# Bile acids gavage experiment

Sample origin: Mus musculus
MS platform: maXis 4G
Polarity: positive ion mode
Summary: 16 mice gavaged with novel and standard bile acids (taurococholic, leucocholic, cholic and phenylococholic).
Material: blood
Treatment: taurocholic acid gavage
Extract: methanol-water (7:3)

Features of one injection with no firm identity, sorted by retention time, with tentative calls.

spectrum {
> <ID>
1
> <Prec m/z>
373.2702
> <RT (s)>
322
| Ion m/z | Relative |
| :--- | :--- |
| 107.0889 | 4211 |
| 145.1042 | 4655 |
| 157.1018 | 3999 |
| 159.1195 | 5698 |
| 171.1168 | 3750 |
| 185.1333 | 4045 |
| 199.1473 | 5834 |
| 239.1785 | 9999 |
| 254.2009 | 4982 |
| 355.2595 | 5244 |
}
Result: Ion formula C24H37O3+; adduct and structure open.

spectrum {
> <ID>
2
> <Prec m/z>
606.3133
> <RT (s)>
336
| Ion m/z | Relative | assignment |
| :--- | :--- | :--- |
| 104.1090 | 3247 |  |
| 112.0565 | 642 |  |
| 129.0788 | 669 |  |
| 146.9795 | 1228 |  |
| 295.1464 | 642 |  |
| 423.2465 | 2269 |  |
| 424.2431 | 651 | C17H40NNaO7P+ (loss of C13H10O) |
| 547.2421 | 9999 | C27H41NaO8P+ (loss of C3H9N) |
| 548.2567 | 2529 |  |
| 606.3198 | 846 | C30H50NNaO8P+ (precursor) |
}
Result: Tentative composition C30H50NNaO8P+. Class: Glycerophospholipids. (p = 0.70)

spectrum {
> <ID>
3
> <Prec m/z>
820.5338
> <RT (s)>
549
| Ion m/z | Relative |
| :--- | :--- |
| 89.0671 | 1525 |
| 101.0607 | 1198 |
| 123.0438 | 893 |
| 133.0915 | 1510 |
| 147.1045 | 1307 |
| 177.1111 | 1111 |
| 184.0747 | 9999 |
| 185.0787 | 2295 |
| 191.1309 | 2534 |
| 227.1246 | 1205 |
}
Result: No confident match or formula.

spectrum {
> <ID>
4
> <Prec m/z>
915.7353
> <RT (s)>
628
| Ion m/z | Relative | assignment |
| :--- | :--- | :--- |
| 135.0042 | 960 |  |
| 192.1368 | 702 |  |
| 194.0981 | 711 |  |
| 270.9773 | 1117 |  |
| 377.2184 | 785 |  |
| 404.9196 | 942 |  |
| 469.3649 | 9999 | C29H50NaO3+ |
| 470.3625 | 3923 |  |
| 782.5638 | 1025 |  |
| 790.5285 | 702 |  |
}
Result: Tentative composition C58H100NaO6+. (p = 0.76)
